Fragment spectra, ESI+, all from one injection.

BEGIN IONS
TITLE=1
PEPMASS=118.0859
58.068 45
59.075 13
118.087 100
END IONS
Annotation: Composition C5H12NO2+; not identified further. RT 6 s.

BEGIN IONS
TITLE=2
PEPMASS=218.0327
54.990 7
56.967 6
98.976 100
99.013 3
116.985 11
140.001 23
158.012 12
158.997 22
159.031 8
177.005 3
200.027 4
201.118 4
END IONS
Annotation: Reads as calcium adduct ion (CaC6H12NO5+). RT 7 s.

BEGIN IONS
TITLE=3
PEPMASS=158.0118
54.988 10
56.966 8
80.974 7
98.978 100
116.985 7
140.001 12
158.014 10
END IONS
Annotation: Reads as inorganic or metal-containing ion. RT 8 s.

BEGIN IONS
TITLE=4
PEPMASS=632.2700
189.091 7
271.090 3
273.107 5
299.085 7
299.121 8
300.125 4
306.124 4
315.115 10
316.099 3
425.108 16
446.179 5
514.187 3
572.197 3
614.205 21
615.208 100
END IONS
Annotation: Tentative composition C33H38N5O8+. Another ion of the same compound would help confirm this. RT 21 s.

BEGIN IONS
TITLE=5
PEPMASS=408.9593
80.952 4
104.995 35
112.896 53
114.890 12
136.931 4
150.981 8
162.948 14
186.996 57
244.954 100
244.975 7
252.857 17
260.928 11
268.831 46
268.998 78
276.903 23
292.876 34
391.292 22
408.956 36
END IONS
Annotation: Reads as salt cluster ion (C8H12O8ClNa6+). RT 23 s.

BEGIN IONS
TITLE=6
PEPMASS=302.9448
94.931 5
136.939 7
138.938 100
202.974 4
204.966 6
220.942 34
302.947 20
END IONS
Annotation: Reads as inorganic or metal-containing ion. RT 24 s.

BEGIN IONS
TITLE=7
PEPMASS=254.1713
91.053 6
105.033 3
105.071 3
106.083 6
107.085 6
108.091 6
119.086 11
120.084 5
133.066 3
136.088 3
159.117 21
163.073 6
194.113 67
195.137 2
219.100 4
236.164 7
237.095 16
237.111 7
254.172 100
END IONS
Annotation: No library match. Formula: undetermined. RT 28 s.

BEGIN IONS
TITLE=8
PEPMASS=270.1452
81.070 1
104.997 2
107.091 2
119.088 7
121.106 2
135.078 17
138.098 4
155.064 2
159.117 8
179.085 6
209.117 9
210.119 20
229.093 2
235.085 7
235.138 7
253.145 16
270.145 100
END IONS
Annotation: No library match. Formula: undetermined. Losses from the precursor: C3H9NO2 to 179.085. By mass alone: 159.117 C12H15+, 81.070 C6H9+. RT 28 s.

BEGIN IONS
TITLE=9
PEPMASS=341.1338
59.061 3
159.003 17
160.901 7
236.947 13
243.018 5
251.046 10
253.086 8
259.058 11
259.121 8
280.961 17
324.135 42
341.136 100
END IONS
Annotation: Tentative composition C18H22NaO5+. RT 29 s.

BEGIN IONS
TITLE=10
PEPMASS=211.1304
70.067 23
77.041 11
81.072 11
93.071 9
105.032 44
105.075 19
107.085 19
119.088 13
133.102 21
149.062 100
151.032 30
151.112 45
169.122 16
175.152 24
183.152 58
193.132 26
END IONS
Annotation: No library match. Formula: undetermined. Losses from the precursor: C2H2O to 169.122. RT 30 s.

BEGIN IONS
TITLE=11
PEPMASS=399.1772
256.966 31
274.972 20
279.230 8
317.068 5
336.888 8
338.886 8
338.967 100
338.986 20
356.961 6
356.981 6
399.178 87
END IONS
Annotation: Tentative composition C21H28NaO6+. Another ion of the same compound would help confirm this. RT 30 s.

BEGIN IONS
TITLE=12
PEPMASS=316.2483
81.070 4 C6H9+
85.030 26 C4H5O2+
119.087 4
121.102 3 C9H13+
147.117 3 C11H15+
155.142 7 C10H19O+
159.063 2
159.100 3
161.131 2
165.075 4
235.083 3
237.172 5 C14H23NO2+•
256.977 9
257.162 6
257.179 12
263.199 4
281.177 5
281.212 23 C17H29O3+
298.202 5
299.215 6
299.267 3
316.247 100 C17H34NO4+ (precursor)
END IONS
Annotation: Tentative composition C17H34NO4+. RT 32 s.

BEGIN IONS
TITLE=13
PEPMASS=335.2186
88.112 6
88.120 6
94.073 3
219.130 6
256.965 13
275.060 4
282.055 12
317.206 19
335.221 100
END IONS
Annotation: Tentative composition C18H32NaO4+. Another ion of the same compound would help confirm this. RT 32 s.

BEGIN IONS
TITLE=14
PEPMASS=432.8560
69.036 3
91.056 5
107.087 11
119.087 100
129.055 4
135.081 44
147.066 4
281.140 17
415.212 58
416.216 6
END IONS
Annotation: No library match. Formula: undetermined. By mass alone: 135.081 C9H11O+, 119.087 C9H11+, 107.087 C8H11+. RT 38 s.

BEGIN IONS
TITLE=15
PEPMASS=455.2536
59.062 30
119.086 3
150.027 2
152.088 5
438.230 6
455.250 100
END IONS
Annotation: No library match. Formula: undetermined. Losses from the precursor: NH3 to 438.230. By mass alone: 119.086 C9H11+. RT 56 s.

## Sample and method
Source: Homo sapiens
Sample: clinical group: control; material: plasma
Project: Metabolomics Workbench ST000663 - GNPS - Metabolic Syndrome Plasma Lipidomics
Keywords: Metabolomics Workbench, ST000663, MS analysis
Repository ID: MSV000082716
